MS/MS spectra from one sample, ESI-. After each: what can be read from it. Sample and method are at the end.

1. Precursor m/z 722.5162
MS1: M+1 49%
1) 130.8748/487
2) 142.9100/626
3) 262.9171/634
4) 277.2173/10000 (C18H29O2-)
5) 279.2332/5244 (C18H31O2-)
6) 281.2495/1077 (C18H33O2-)
7) 354.2752/545
8) 406.9600/705
9) 453.0044/487
10) 462.3009/1079 (C23H45NO6P-)
11) 468.9981/534
12) 501.8605/580
13) 542.6097/598
14) 557.7838/556
15) 560.4181/569
16) 610.9636/535
Probably PE O-36:5, C41H74NO7P, as [M-H]-. Retention time: 11.3 min. Collision energy 30.

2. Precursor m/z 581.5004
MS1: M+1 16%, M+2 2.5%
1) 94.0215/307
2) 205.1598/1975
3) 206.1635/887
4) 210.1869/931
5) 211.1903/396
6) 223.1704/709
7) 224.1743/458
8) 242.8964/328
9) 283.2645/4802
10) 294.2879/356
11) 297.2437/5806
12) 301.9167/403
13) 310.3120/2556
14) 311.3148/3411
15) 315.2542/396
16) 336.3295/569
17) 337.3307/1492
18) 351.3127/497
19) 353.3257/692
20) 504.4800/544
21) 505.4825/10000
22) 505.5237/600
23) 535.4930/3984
Best ion formula, uncertain: C35H66NO5-. The selected precursor is its M+1 isotope peak. Retention time: 11.3 min. Collision energy 30.

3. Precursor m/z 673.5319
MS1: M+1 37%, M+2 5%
1) 77.8775/137
2) 78.9589/855 (O3P-)
3) 91.0358/146
4) 140.0117/3743 (C2H7NO4P-)
5) 147.1638/146
6) 152.9954/446
7) 225.1844/178 (C14H25O2-)
8) 255.2329/1208 (C16H31O2-)
9) 281.2486/654 (C18H33O2-)
10) 391.2257/282 (C19H36O6P-)
11) 673.5295/10000 (C37H74N2O6P- (precursor))
A weak lead: PE-Cer 35:1;O2, C37H75N2O6P, [M-H]-. Retention time: 11.3 min. Collision energy 30.

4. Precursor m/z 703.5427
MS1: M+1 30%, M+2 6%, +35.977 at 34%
1) 78.9589/2061 (O3P-)
2) 92.8765/309
3) 140.0117/9888 (C2H7NO4P-)
4) 241.2171/424 (C15H29O2-)
5) 267.2320/404 (C17H31O2-)
6) 281.2482/618 (C18H33O2-)
7) 282.2516/540
8) 703.5396/10000 (C38H76N2O7P- (precursor))
Best ion formula, uncertain: C38H76N2O7P-. Another ion of the same compound would help confirm this. Retention time: 11.3 min. Collision energy 30.

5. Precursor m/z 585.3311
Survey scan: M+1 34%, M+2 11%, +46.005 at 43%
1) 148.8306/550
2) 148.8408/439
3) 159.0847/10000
Tentative formulas, best first: C27H53O11S- (43% of fragment height). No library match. Retention time: 11.3 min. Collision energy 30.

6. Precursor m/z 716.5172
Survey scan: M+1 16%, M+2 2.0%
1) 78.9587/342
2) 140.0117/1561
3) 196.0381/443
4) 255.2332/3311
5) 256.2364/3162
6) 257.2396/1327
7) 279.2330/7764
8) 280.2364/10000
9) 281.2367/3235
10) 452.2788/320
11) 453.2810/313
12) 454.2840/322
Best ion formula, uncertain: C39H73NO8P-. The selected precursor is its M+2 isotope peak. Retention time: 11.3 min. Collision energy 30.

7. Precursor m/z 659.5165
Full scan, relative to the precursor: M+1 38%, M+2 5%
1) 78.9586/799 (O3P-)
2) 87.0112/197
3) 125.9942/194
4) 140.0117/3960 (C2H7NO4P-)
5) 158.0755/185
6) 159.0840/229
7) 202.1090/264
8) 205.8214/203
9) 264.7906/205
10) 407.7769/270
11) 556.9525/217
12) 659.5140/10000 (C36H72N2O6P- (precursor))
Composition C36H72N2O6P-; not identified further. Class: Organic phosphoric acids and derivatives. Retention time: 11.3 min. Collision energy 30.

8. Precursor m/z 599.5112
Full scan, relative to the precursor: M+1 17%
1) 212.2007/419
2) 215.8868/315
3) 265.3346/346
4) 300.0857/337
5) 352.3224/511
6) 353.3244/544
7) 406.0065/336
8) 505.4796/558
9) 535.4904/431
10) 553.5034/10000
Composition C35H68NO6-; not identified further. The selected precursor is its M+1 isotope peak. Retention time: 11.3 min. Collision energy 30.

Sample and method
Species: Helicoverpa armigera
Acquired on: Thermo Fusion Tribrid Orbitrap
Study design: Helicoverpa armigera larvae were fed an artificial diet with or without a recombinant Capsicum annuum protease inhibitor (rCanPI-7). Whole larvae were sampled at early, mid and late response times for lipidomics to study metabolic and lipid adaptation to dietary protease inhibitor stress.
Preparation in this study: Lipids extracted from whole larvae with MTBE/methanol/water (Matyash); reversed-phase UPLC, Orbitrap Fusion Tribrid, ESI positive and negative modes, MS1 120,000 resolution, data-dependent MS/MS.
Medium: artificial diet
Time: late response (48 h)
Treatment: artificial diet with rCanPI-7 protease inhibitor
Method: negative mode
Material: whole larvae
Project: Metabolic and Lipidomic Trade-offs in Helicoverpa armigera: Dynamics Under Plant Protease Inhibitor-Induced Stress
